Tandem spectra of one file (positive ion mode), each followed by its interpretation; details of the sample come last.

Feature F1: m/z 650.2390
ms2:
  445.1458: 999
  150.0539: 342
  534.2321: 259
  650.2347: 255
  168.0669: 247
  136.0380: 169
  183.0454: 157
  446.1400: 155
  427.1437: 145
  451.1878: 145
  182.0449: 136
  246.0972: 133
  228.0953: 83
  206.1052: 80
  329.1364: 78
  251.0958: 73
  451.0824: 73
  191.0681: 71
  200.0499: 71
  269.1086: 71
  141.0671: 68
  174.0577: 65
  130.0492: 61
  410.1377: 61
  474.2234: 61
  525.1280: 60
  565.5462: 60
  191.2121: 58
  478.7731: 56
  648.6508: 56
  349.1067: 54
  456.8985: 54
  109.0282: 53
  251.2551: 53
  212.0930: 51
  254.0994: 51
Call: Ion formula probably C24H41N3NaO16+. Estimated probability 0.55. RT 107 s.
Peak assignments: m/z 650.2347 C24H41N3NaO16+ (precursor); m/z 534.2321 C22H36N3O12+; m/z 451.1878 C16H32N2NaO11+; m/z 269.1086 C19H13N2+; m/z 246.0972 C10H16NO6+; m/z 228.0953 C7H15N3NaO4+; m/z 191.0681 C9H12NaO3+; m/z 182.0449 C8H8NO4+; m/z 150.0539 C8H8NO2+; m/z 130.0492 C5H8NO3+; m/z 109.0282 C6H5O2+
Ranked candidates for C24H41N3O16 [M+Na]+: Triacetylchitotriose, CC(=O)NC1C(O)OC(CO)C(OC2OC(CO)C(OC3OC(CO)C(O)C(O)C3NC(C)=O)C(O)C2NC(C)=O)C1O: 0.24; something else: 0.76

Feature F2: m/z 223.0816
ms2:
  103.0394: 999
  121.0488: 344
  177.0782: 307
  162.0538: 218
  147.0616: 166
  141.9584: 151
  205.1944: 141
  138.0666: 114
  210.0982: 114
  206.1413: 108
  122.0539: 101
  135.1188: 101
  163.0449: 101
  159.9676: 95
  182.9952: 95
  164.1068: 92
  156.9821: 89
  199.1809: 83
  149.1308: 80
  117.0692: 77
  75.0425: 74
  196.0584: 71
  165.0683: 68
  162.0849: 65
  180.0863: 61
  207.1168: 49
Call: Ion formula probably C8H15O7+. RT 49 s.

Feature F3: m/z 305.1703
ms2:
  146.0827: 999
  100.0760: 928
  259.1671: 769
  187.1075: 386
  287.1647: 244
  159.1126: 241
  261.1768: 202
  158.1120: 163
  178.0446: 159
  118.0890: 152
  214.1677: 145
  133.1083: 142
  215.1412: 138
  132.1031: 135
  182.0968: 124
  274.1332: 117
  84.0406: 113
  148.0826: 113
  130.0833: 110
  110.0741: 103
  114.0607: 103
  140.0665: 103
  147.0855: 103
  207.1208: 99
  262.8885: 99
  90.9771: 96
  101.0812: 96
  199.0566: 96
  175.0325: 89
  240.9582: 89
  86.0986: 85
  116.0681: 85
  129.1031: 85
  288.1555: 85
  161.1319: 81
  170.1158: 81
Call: Neutral losses: C6H10O4 to 159.1126. Low-mass fragments fit 161.1319 C12H17+, 129.1031 C6H13N2O+, 100.0760 C5H10NO+. RT 100 s.

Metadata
Organism or sample type: Homo sapiens
Acquired on: maXis impact HD
Run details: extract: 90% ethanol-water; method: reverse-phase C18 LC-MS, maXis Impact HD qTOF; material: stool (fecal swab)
Project: American Gut Phase 1 - Metabolomics
